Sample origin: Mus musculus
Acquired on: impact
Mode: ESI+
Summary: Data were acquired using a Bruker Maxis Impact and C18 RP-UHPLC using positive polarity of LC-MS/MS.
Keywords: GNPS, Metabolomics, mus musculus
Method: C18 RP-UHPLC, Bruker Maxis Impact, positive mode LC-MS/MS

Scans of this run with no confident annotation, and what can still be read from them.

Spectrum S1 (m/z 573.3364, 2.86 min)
#1 112.0876 2.4 <C5H10N3+>
#2 113.0737 2.0
#3 115.0870 5.1 <C5H11N2O+>
#4 129.1001 1.5
#5 157.1042 2.0
#6 185.0897 9.4
#7 186.1214 4.4
#8 211.1190 30.8 <C9H15N4O2+>
#9 212.1224 4.3
#10 225.1722 3.6
#11 233.1487 5.0 <C10H21N2O4+>
#12 253.1689 1.8 <C17H21N2+>
#13 282.1573 1.9
#14 299.1693 2.0 <C12H27O8+>
#15 313.2025 3.6 <C18H25N4O+>
#16 324.1700 5.0
#17 341.1930 14.6
#18 372.2224 6.2
#19 389.2523 2.6
#20 409.2542 2.2
#21 412.2596 1.8
#22 426.2786 3.5
#23 437.2484 3.2
#24 454.2820 1.6
#25 515.2788 1.5
#26 555.3331 1.7
#27 573.3366 100.0 <C24H45N8O8+ (precursor)>
Which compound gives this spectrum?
C24H45N8O8+; most likely C24H44N8O8 as [M+H]+. No structure assigned.

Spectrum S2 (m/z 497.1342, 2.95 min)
#1 76.0220 5.7 <C2H6NS+>
#2 84.0452 3.4
#3 120.0442 4.1 <C7H6NO+>
#4 130.0499 100.0 <C5H8NO3+>
#5 131.0517 4.4
#6 142.0328 6.9 <C6H8NOS+>
#7 144.0109 3.4
#8 145.0624 2.9
#9 148.0389 67.9 <C8H6NO2+>
#10 149.0428 7.1
#11 162.0214 10.6 <C5H8NO3S+>
#12 170.0279 9.6
#13 172.0599 38.2 <C7H10NO4+>
#14 173.0632 3.8
#15 179.0483 20.0
#16 179.0793 5.9
#17 189.0336 13.9
#18 215.0465 3.2
#19 229.0632 11.3
#20 233.0605 4.6
#21 245.0605 6.6
#22 247.0739 31.7
#23 248.0758 3.0
#24 257.0591 4.6
#25 275.0689 44.0
#26 276.0724 6.8
#27 282.0906 6.0 <C12H16N3O3S+>
#28 350.1042 2.7
Which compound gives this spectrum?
C20H25N4O9S+; most likely C20H24N4O9S as [M+H]+. No structure assigned.
Chance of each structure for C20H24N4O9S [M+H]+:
  CC(=O)NC(CCC(=O)NC(CSC(=O)c1ccccc1NC=O)C(=O)NCC(=O)O)C(=O)O (in silico): 0.10
  none of these: 0.90

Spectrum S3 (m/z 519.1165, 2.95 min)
#1 110.0743 3.5
#2 130.0496 4.8 <C5H8NO3+>
#3 167.0438 5.4
#4 184.0069 6.4 <C7H6NO3S+>
#5 189.0334 7.4
#6 194.0421 13.3 <C7H9NNaO4+>
#7 201.0643 18.0
#8 210.0225 4.2
#9 212.0556 4.6 <C9H10NO5+>
#10 237.0823 3.4
#11 278.0771 5.9
#12 281.0758 6.4 <C12H13N2O6+>
#13 284.0882 3.4
#14 297.0528 18.8
#15 304.0730 58.2 <C12H15N3NaO3S+>
#16 305.0748 7.9
#17 306.0708 4.5
#18 315.0643 9.4 <C12H15N2O6S+>
#19 338.0498 3.2
#20 338.0974 17.7
#21 339.1011 5.3
#22 340.1249 3.8
#23 387.1100 10.3
#24 388.1043 3.8
#25 457.1180 3.4
#26 475.1264 100.0 <C19H24N4NaO7S+ loss of CO2>
#27 476.1288 24.1
#28 477.1259 9.4
Identity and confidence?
C20H24N4NaO9S+; most likely C20H24N4O9S as [M+Na]+. No structure assigned. Another ion of the same compound would help confirm this.

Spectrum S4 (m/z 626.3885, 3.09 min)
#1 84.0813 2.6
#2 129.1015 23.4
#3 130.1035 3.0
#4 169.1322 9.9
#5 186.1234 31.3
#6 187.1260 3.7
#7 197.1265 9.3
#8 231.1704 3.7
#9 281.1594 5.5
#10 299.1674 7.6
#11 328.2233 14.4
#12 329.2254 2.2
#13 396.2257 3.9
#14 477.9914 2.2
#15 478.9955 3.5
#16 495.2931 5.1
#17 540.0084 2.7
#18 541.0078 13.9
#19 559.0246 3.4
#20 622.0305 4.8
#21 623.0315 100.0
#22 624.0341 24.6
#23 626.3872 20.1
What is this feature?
C29H52N7O8+; most likely C29H51N7O8 as [M+H]+. No structure assigned. Some main peaks are unassigned, so the spectrum may be mixed.

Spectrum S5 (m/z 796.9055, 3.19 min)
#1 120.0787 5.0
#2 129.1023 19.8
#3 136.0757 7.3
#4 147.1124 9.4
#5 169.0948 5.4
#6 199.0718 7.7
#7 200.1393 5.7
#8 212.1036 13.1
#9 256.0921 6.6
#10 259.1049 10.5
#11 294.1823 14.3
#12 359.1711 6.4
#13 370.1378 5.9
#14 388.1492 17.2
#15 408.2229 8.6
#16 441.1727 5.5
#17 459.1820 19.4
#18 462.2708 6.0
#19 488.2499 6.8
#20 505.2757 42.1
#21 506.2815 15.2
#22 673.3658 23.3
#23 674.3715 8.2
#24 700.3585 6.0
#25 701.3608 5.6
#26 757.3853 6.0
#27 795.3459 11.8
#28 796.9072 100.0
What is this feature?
Fragments with one fitting formula: 147.1124 C6H15N2O2+, 136.0757 C8H10NO+, 129.1023 C6H13N2O+. Formula: undetermined. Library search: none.

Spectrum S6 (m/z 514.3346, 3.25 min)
#1 70.0646 2.0 <C4H8N+>
#2 86.0978 17.1
#3 116.0702 2.7 <C5H10NO2+>
#4 129.1037 4.2
#5 136.0779 2.2
#6 155.0802 4.5 <C5H9N5O+•>
#7 156.1147 2.6
#8 158.0898 2.2
#9 175.1181 18.2 <C6H15N4O2+>
#10 176.1216 2.8
#11 199.1434 4.5 <C10H19N2O2+>
#12 199.1772 3.8
#13 227.1380 13.9 <C11H19N2O3+>
#14 228.1442 2.5
#15 271.1755 18.8 <C12H23N4O3+>
#16 288.2038 2.6 <C12H26N5O3+>
#17 340.2246 2.8
#18 384.2602 4.9 <C18H34N5O4+>
#19 514.3362 100.0 <C23H44N7O6+ (precursor)>
What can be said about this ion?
C23H44N7O6+; most likely C23H43N7O6 as [M+H]+. No structure assigned.

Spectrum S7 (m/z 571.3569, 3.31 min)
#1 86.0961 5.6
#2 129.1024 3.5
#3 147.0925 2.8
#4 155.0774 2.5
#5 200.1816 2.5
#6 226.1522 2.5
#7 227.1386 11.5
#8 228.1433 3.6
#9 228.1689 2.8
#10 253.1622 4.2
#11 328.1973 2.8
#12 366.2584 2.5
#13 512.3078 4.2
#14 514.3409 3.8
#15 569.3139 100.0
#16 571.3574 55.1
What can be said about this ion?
Best ion formula, uncertain: C25H47N8O7+. Some main peaks are unassigned, so the spectrum may be mixed.

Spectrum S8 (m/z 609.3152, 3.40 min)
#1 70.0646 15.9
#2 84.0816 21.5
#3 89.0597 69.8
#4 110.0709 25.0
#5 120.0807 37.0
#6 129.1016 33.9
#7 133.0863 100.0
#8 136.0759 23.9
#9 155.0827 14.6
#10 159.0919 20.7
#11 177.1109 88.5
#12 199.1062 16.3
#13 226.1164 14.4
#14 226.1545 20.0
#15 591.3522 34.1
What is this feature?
Best ion formula, uncertain: C28H43N6O9+. The selected precursor is its M+2 isotope peak.

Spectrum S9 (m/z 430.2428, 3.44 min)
#1 84.0801 6.5 <C5H10N+ tetrahydropyridinium (piperidine type)>
#2 99.0437 5.9 <C5H7O2+>
#3 102.0913 4.2 <C5H12NO+>
#4 115.0388 21.1 <C5H7O3+ from *C(=O)CCC(=O)OC>
#5 123.1149 23.2
#6 159.0653 39.5 <C7H11O4+ from *CCOC(=O)CCC(=O)OC>
#7 216.1238 100.0 <C10H18NO4+>
#8 217.1264 7.9
#9 430.2468 8.6 <C21H36NO8+ (precursor)>
Best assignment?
Likely COC(=O)CCC(=O)OCCN1C(C)(C)CC(OC(=O)CCC(=O)OC)CC1(C)C (C21H35NO8, [M+H]+).
Chance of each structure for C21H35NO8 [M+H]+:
  COC(=O)CCC(=O)OCCN1C(C)(C)CC(OC(=O)CCC(=O)OC)CC1(C)C: 0.78
  none of these: 0.22

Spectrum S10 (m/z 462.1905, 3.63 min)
#1 84.0455 9.5
#2 109.1019 11.1 <C8H13+>
#3 113.0399 6.1
#4 116.0171 5.3 <C4H6NOS+>
#5 129.1027 6.4 <C6H13N2O+>
#6 130.0491 26.3 <C5H8NO3+>
#7 131.0430 9.7
#8 137.0978 5.9
#9 142.0300 7.6
#10 144.0142 5.7 <CH6NO7+>
#11 145.0604 9.9 <C5H9N2O3+>
#12 160.0047 5.3
#13 162.0214 22.1 <C5H8NO3S+>
#14 169.1017 5.0 <C13H13+>
#15 177.0334 100.0
#16 179.0469 15.8
#17 230.1201 16.9 <C11H20NO2S+>
#18 231.0462 9.4
#19 233.0605 6.8 <C16H9O2+>
#20 243.0446 5.1
#21 252.0710 5.9 <C8H14NO8+>
#22 298.1123 4.9
#23 333.1475 5.2 <C14H25N2O5S+>
#24 462.1932 5.1 <C19H32N3O8S+ (precursor)>
Annotation?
C19H32N3O8S+; most likely C19H31N3O8S as [M+H]+. No structure assigned.

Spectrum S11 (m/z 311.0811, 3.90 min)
#1 92.0489 10.8 <C6H6N+ from *c1ccc(N)cc1>
#2 108.0443 34.4 <C6H6NO+>
#3 109.0458 2.2
#4 127.0509 3.4
#5 131.0024 4.3
#6 141.0514 5.1
#7 149.0096 2.8
#8 154.0602 13.1 <C6H8N3O2+ from *Nc1cc(OC)nc(OC)n1>
#9 155.0670 6.1
#10 156.0104 33.3 <C6H6NO2S+ from *S(=O)(=O)c1ccc(N)cc1>
#11 156.0762 100.0 <C6H10N3O2+ from *Nc1cc(OC)nc(OC)n1>
#12 157.0447 3.0
#13 157.0814 6.2
#14 158.0056 2.3
#15 158.0837 2.3
#16 173.0581 10.5 <C9H7N3O+•>
#17 218.0225 6.2 <C6H8N3O4S+ from *S(=O)(=O)Nc1cc(OC)nc(OC)n1>
#18 230.0807 4.8
#19 245.1055 13.2
#20 311.0789 17.1 <C12H15N4O4S+ (precursor)>
Identity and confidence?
Likely Sulfadimethoxine, COc1cc(NS(=O)(=O)c2ccc(N)cc2)nc(OC)n1 (C12H14N4O4S, [M+H]+).
Chance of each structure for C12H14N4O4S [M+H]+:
  Sulfadimethoxine, COc1cc(NS(=O)(=O)c2ccc(N)cc2)nc(OC)n1: 0.78
  sulphamoprine, COc1cc(OC)nc(NS(=O)(=O)c2ccc(N)cc2)n1: 0.09
  Sulfadoxine, COc1ncnc(NS(=O)(=O)c2ccc(N)cc2)c1OC: 0.05
  none of these: 0.08

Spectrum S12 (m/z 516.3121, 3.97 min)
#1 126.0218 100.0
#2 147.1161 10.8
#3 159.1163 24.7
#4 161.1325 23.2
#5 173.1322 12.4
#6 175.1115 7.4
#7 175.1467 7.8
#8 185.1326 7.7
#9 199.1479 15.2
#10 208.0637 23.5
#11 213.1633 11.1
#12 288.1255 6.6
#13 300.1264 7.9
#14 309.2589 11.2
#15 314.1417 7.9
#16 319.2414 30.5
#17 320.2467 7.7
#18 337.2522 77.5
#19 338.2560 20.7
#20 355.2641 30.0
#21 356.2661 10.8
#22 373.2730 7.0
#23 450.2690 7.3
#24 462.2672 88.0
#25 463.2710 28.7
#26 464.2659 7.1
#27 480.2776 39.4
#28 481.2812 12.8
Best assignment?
Fragments with one fitting formula: 173.1322 C13H17+, 161.1325 C12H17+, 159.1163 C12H15+, 147.1161 C11H15+. Formula: undetermined. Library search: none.

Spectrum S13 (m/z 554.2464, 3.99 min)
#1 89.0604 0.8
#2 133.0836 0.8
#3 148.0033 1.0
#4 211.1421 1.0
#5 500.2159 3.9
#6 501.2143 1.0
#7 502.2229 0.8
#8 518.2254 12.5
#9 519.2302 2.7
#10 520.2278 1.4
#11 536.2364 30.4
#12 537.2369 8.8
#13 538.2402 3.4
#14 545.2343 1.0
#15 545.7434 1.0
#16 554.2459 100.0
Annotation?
Neutral losses: H2O to 536.2364, 2 H2O to 518.2254, 3 H2O to 500.2159. Tentative formulas, best first: C27H35F3N3O6+ (score 0.11, explains 59%). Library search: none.

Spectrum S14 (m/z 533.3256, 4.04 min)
#1 126.0221 95.6 <C2H8NO3S+>
#2 128.0185 7.4 <CH6NO6+>
#3 145.1025 7.4
#4 147.1172 7.4 <C11H15+>
#5 148.0032 51.9
#6 159.1153 25.0
#7 161.1320 12.9 <C12H17+>
#8 175.1479 8.6 <C13H19+>
#9 208.0635 9.3 <C7H14NO4S+>
#10 213.1632 11.1 <C16H21+>
#11 227.1769 7.9
#12 288.1286 9.1
#13 309.2560 9.4 <C23H33+>
#14 319.2448 22.6 <C21H35S+>
#15 337.2528 73.8
#16 338.2567 17.3
#17 355.2619 39.2 <C24H35O2+>
#18 356.2689 9.2
#19 395.2536 8.6 <C21H35N2O5+>
#20 462.2668 93.2 <C26H40NO4S+ loss of H9NO3>
#21 463.2696 24.6
#22 480.2800 100.0
#23 481.2817 28.1
#24 484.2534 7.9
#25 502.2598 14.1
#26 518.2250 20.7
#27 519.2294 9.9
#28 520.2645 10.3
What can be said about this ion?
Ion formula C26H49N2O7S+; adduct and structure open. Likely class: Steroids and steroid derivatives.

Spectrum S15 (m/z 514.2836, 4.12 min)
#1 126.0219 29.5 <C2H8NO3S+>
#2 157.1016 6.9 <C12H13+>
#3 197.1317 5.0 <C15H17+>
#4 199.1487 11.1 <C15H19+>
#5 208.0634 10.1 <C7H14NO4S+ from *C(C)CCC(=O)NCCS(=O)(=O)O>
#6 209.1316 6.8 <C16H17+>
#7 211.1477 5.6 <C16H19+>
#8 225.1625 6.9
#9 227.1432 29.5 <C16H19O+>
#10 228.1477 4.9
#11 235.1480 8.6 <C18H19+>
#12 241.1568 5.4
#13 253.1583 15.7 <C18H21O+>
#14 293.2240 4.9
#15 317.2276 25.8 <C24H29+>
#16 318.2292 10.9
#17 335.2375 100.0 <C24H31O+>
#18 336.2405 31.2
#19 352.1565 6.9 <C18H26NO4S+>
#20 353.2464 41.3 <C24H33O2+>
#21 354.2499 12.1
#22 371.2568 7.0 <C24H35O3+>
#23 460.2515 37.9 <C26H38NO4S+ loss of 3 H2O>
#24 461.2561 11.3
#25 478.2630 33.3 <C26H40NO5S+ loss of 2 H2O>
#26 479.2648 11.4
#27 496.2738 11.1 <C26H42NO6S+ loss of H2O>
#28 497.2759 5.2
Identity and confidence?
Likely 7-oxo-taurodeoxycholate, CC(CCC(=O)NCCS(=O)(=O)O)C1CCC2C3C(=O)CC4CC(O)CCC4(C)C3CC(O)C12C (C26H43NO7S, [M+H]+).
Chance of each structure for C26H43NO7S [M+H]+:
  7-oxo-taurodeoxycholate, CC(CCC(=O)NCCS(=O)(=O)O)C1CCC2C3C(=O)CC4CC(O)CCC4(C)C3CC(O)C12C: 0.70
  none of these: 0.30

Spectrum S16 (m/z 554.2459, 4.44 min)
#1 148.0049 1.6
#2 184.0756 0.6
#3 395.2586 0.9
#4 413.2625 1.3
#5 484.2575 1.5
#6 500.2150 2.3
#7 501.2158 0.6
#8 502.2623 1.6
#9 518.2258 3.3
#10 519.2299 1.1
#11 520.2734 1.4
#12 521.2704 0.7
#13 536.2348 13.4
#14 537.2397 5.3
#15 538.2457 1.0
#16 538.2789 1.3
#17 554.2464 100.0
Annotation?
Neutral losses: H2O to 536.2348, 2 H2O to 518.2258, 3 H2O to 500.2150. Formula: undetermined. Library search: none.

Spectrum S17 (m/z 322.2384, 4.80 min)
#1 123.0676 3.4
#2 136.0762 8.9 <C8H10NO+>
#3 179.1316 11.4
#4 262.2131 7.9
#5 290.2102 51.9 <C18H28NO2+ loss of CH4O>
#6 291.2198 6.5 <C18H29NO2+•>
#7 322.2374 100.0 <C19H32NO3+ (precursor)>
What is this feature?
Tentatively methyl 12-(5-hydroxy-6-methyl-2-pyridinyl)dodecanoate, COC(=O)CCCCCCCCCCCc1ccc(O)c(C)n1 or a related isomer (C19H31NO3, [M+H]+).
Chance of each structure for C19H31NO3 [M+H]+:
  methyl 12-(5-hydroxy-6-methyl-2-pyridinyl)dodecanoate, COC(=O)CCCCCCCCCCCc1ccc(O)c(C)n1: 0.27
  none of these: 0.73

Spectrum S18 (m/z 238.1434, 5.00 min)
#1 91.0551 2.4
#2 94.0669 2.5
#3 109.0651 6.5 <C7H9O+>
#4 109.1000 2.4
#5 119.0843 6.0
#6 120.0842 2.1
#7 121.0886 5.8
#8 136.1115 26.1 <C9H14N+>
#9 137.0954 5.0 <C9H13O+>
#10 137.1143 3.8
#11 148.0754 17.8 <C9H10NO+ loss of C4H10O2>
#12 149.0840 3.3
#13 150.1286 4.1 <C10H16N+ loss of C3H4O3>
#14 178.1224 100.0 <C11H16NO+ loss of C2H4O2>
#15 179.1250 9.9
#16 238.1448 9.7 <C13H20NO3+ (precursor)>
Annotation?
C13H20NO3+; most likely C13H19NO3 as [M+H]+. No structure assigned.

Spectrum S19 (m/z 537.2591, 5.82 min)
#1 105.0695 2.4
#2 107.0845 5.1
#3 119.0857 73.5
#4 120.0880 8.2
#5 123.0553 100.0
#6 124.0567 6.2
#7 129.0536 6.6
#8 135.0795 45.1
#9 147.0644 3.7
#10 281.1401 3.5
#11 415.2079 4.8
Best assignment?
Fragments with one fitting formula: 123.0553 C6H7N2O+, 119.0857 C9H11+. Formula: undetermined. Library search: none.
